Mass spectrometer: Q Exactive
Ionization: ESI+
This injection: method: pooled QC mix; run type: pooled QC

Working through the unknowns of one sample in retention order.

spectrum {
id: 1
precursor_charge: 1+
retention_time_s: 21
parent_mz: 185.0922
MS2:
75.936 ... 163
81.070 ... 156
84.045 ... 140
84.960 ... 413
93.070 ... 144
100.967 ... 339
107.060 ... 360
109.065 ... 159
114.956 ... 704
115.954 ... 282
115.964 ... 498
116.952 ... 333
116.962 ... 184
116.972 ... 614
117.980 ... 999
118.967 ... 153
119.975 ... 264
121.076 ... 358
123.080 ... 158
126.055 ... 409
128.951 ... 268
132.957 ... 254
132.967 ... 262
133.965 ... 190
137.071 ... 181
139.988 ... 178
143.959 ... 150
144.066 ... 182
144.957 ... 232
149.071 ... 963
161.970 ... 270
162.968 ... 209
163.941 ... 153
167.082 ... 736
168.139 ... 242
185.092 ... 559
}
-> The ion is C8H13N2O3+. Much of the strong signal is not assigned to this ion.

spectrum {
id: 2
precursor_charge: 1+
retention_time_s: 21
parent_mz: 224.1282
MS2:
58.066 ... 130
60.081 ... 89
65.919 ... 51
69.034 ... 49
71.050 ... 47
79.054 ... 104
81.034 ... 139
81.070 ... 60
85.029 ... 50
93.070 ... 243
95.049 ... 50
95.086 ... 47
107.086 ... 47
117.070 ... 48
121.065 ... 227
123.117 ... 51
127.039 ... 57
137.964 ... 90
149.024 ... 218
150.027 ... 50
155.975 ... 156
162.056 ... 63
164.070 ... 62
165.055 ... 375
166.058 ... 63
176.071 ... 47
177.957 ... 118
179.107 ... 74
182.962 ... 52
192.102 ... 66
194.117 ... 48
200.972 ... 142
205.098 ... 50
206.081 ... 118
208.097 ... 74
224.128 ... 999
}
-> Best ion formula, uncertain: C12H18NO3+.
Peaks: m/z 58.066 C3H8N+; m/z 60.081 C3H10N+; m/z 69.034 C4H5O+; m/z 71.050 C4H7O+; m/z 79.054 C6H7+; m/z 81.034 C5H5O+; m/z 81.070 C6H9+; m/z 85.029 C4H5O2+; m/z 93.070 C7H9+; m/z 95.049 C6H7O+; m/z 95.086 C7H11+; m/z 107.086 C8H11+; m/z 117.070 C9H9+; m/z 121.065 C8H9O+; m/z 123.117 C9H15+; m/z 127.039 C6H7O3+; m/z 162.056 C9H8NO2+; m/z 164.070 C9H10NO2+; m/z 165.055 C9H9O3+; m/z 176.071 C10H10NO2+; m/z 179.107 C11H15O2+; m/z 192.102 C11H14NO2+; m/z 208.097 C11H14NO3+; m/z 224.128 precursor

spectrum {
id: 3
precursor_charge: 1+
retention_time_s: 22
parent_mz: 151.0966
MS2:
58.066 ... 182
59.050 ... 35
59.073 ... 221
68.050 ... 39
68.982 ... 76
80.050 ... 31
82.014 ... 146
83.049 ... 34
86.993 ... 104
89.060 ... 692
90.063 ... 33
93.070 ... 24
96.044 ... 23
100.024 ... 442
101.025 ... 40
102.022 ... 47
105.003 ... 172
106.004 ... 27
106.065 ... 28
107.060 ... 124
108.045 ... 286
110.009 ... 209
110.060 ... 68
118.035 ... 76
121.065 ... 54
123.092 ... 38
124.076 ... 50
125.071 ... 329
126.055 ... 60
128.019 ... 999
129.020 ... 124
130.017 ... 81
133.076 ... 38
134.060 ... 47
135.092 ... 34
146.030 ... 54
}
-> Ion C6H15O4+, likely [M+H]+ of C6H14O4; structure open. Much of the strong signal is not assigned to this ion.

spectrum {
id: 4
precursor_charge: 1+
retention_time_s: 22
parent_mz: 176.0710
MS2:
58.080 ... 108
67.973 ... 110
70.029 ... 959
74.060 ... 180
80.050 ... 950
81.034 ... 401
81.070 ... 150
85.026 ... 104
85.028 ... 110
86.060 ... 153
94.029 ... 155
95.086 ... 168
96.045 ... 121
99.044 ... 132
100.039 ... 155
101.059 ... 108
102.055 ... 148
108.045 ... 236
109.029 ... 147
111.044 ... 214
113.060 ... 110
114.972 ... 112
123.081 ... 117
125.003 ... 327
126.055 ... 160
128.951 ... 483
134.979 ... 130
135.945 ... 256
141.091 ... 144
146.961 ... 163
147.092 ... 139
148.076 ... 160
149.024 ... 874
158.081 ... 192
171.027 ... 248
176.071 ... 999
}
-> Best ion formula, uncertain: C10H10NO2+.

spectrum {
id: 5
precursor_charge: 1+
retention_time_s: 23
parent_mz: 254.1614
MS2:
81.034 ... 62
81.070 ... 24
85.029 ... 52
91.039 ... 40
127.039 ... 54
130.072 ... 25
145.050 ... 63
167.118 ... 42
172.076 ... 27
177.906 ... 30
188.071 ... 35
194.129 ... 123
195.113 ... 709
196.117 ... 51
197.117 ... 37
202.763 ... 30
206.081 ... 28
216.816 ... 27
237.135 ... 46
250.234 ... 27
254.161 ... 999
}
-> [M+H]+ of C11H19N5O2; a weak lead is Verpacamide A, NC(N)=NCCCC1NC(=O)C2CCCN2C1=O or something close to it.
Peaks: m/z 81.034 C5H5O+; m/z 85.029 C4H5O2+; m/z 167.118 C9H15N2O+; m/z 194.129 C10H16N3O+; m/z 195.113 C10H15N2O2+; m/z 237.135 C11H17N4O2+; m/z 254.161 precursor
Possible structures for C11H19N5O2 [M+H]+ (probability): Verpacamide A, NC(N)=NCCCC1NC(=O)C2CCCN2C1=O (57%); other (43%)

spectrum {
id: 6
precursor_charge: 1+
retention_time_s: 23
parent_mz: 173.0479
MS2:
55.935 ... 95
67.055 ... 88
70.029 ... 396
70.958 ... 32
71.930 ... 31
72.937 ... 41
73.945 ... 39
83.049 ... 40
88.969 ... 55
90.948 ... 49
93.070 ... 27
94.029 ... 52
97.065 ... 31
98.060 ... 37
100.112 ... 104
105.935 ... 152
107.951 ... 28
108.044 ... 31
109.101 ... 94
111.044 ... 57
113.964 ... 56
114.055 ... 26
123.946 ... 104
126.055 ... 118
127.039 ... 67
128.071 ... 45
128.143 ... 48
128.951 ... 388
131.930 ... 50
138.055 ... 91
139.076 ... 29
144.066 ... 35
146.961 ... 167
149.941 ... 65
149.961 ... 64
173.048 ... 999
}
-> Fragments with one fitting formula: 108.044 C6H6NO+, 98.060 C5H8NO+, 97.065 C6H9O+, 94.029 C5H4NO+, 93.070 C7H9+, 83.049 C5H7O+, 70.029 C3H4NO+, 67.055 C5H7+.

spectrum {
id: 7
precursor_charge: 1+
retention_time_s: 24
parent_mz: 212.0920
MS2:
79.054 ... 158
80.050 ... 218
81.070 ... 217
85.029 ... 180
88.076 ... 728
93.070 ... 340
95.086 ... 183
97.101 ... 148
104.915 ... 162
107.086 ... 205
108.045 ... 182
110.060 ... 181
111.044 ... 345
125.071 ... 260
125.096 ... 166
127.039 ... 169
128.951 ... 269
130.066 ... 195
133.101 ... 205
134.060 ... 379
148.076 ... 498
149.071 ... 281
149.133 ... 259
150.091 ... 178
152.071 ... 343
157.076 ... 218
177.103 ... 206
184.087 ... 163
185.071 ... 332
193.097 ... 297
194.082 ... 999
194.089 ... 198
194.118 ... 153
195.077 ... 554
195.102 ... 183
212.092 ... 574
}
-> Ion C10H14NO4+, likely [M+H]+ of C10H13NO4; structure open.
Peaks: m/z 79.054 C6H7+; m/z 80.050 C5H6N+; m/z 81.070 C6H9+; m/z 85.029 C4H5O2+; m/z 88.076 C4H10NO+; m/z 93.070 C7H9+; m/z 95.086 C7H11+; m/z 97.101 C7H13+; m/z 107.086 C8H11+; m/z 108.045 C6H6NO+; m/z 110.060 C6H8NO+; m/z 111.044 C6H7O2+; m/z 125.096 C8H13O+; m/z 127.039 C6H7O3+; m/z 130.066 C9H8N+; m/z 134.060 C8H8NO+; m/z 148.076 C9H10NO+; m/z 150.091 C9H12NO+; m/z 152.071 C8H10NO2+; m/z 194.082 C10H12NO3+; m/z 212.092 precursor

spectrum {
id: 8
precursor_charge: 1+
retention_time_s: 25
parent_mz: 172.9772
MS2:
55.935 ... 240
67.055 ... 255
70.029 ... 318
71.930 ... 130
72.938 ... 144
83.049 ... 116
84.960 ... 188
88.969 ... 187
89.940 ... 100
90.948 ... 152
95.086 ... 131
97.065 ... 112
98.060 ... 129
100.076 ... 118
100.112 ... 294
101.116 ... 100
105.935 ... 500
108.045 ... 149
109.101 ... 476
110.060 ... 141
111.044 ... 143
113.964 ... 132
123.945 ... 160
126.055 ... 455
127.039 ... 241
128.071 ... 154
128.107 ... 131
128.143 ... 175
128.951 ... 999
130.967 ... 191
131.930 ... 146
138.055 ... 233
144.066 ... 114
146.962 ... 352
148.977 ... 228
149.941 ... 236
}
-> Reads as inorganic or metal-containing ion.

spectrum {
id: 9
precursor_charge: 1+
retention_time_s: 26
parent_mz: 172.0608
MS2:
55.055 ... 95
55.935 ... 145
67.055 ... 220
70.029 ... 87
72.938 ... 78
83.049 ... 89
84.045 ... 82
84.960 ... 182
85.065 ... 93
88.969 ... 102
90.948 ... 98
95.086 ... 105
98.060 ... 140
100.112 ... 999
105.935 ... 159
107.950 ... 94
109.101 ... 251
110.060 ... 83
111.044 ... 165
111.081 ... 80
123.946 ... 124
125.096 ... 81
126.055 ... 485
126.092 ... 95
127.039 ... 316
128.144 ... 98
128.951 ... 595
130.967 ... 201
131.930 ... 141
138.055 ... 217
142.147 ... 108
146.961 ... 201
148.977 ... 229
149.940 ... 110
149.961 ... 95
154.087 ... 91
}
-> The ion is C7H10NO4+. This scan alone may not settle the call. Much of the strong signal is not assigned to this ion.

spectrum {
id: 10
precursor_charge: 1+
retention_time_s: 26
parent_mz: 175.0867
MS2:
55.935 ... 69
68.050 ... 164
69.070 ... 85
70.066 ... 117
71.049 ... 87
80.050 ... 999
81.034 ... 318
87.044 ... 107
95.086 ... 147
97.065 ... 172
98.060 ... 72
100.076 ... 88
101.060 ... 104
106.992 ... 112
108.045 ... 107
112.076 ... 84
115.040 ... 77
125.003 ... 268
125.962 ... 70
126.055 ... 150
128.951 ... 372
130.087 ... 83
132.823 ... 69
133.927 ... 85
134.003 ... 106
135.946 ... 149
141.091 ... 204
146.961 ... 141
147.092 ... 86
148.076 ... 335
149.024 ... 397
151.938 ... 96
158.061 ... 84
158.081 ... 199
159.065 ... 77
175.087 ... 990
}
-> Best ion formula, uncertain: C10H11N2O+.

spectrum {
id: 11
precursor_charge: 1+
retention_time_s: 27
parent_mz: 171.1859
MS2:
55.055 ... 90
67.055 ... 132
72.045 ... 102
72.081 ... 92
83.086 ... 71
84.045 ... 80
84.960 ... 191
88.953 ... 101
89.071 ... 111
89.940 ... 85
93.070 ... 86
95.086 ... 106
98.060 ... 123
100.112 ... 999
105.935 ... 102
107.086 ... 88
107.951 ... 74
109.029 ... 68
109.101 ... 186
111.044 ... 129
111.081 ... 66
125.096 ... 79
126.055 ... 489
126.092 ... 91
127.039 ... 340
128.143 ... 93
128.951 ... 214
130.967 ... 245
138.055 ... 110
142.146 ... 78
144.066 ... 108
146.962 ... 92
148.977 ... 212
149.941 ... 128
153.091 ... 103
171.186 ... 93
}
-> Ion C10H23N2+, likely [M+H]+ of C10H22N2; structure open. Much of the strong signal is not assigned to this ion.

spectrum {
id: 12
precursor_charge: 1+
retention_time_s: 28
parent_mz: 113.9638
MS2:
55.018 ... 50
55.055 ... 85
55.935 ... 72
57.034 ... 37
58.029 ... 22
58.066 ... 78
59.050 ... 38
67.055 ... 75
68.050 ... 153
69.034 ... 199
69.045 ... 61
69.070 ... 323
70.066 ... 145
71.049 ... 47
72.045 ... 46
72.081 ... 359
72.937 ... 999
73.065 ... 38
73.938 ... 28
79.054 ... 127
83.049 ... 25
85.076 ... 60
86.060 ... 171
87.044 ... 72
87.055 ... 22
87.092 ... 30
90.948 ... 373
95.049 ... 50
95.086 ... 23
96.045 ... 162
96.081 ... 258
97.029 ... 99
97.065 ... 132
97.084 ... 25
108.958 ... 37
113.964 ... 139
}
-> Probably not a sample metabolite as such: iron adduct ion, FeC2H4NO+. This scan alone may not settle the call.

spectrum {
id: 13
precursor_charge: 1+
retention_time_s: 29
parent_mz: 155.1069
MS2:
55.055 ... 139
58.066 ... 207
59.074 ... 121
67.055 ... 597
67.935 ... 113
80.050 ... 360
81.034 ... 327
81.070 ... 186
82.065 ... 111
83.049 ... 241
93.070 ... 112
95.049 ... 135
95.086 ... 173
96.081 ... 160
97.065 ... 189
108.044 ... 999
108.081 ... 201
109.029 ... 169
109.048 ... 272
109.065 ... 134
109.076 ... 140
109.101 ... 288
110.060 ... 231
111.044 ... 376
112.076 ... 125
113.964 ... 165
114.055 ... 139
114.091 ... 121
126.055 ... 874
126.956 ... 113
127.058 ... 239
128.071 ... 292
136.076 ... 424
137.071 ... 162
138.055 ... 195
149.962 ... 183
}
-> Ion C9H15O2+, likely [M+H]+ of C9H14O2; structure open. Much of the strong signal is not assigned to this ion.

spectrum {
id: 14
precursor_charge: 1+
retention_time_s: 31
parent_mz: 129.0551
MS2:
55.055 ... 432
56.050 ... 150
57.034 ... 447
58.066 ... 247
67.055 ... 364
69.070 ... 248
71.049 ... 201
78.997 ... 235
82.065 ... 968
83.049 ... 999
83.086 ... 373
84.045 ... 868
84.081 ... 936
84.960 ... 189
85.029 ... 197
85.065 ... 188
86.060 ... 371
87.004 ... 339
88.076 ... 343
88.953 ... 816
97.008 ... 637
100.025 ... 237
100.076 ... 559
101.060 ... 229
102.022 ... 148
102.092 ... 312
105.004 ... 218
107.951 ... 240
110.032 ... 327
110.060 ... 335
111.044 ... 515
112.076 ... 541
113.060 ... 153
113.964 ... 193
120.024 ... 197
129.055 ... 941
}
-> Losses from the precursor: H2O to 111.044, CO to 101.060, CH2O2 to 83.049, C2H2O3 to 55.055. Fragments with one fitting formula: 113.060 C6H9O2+, 111.044 C6H7O2+, 101.060 C5H9O2+, 85.065 C5H9O+, 85.029 C4H5O2+, 84.045 C4H6NO+, 83.049 C5H7O+, 71.049 C4H7O+, 69.070 C5H9+, 67.055 C5H7+, 56.050 C3H6N+.

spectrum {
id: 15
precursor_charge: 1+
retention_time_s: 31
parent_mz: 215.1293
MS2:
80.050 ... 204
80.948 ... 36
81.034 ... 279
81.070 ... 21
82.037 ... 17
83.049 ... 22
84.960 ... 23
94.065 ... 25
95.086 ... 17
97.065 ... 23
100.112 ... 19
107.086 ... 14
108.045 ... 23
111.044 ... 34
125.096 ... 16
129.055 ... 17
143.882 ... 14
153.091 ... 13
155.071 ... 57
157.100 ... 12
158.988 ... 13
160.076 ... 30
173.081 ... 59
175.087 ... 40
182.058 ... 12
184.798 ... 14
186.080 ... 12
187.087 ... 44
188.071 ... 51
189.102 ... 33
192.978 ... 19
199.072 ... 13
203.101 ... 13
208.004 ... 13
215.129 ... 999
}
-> Fragments with one fitting formula: 173.081 C8H13O4+, 155.071 C8H11O3+, 129.055 C6H9O3+, 125.096 C8H13O+, 111.044 C6H7O2+, 107.086 C8H11+, 100.112 C6H14N+, 97.065 C6H9O+, 95.086 C7H11+, 94.065 C6H8N+, 83.049 C5H7O+, 81.070 C6H9+, 81.034 C5H5O+, 80.050 C5H6N+.

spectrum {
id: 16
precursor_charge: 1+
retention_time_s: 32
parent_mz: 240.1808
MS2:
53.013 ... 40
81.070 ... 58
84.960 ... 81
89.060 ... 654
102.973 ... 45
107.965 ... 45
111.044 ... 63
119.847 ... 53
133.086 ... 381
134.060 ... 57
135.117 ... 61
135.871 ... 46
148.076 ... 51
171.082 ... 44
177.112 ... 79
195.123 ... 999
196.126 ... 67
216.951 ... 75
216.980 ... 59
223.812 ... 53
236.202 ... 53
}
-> Ion C10H26NO5+, likely [M+NH4]+ of C10H22O5; structure open. Likely class: Organooxygen compounds. This scan alone may not settle the call.
Peaks: m/z 81.070 C6H9+; m/z 89.060 C4H9O2+; m/z 111.044 C6H7O2+; m/z 177.112 C8H17O4+; m/z 195.123 C8H19O5+
Possible structures for C10H22O5 [M+NH4]+ (probability): 3,6,9,12-Tetraoxatetradecan-1-ol, CCOCCOCCOCCOCCO (46%); other (54%)
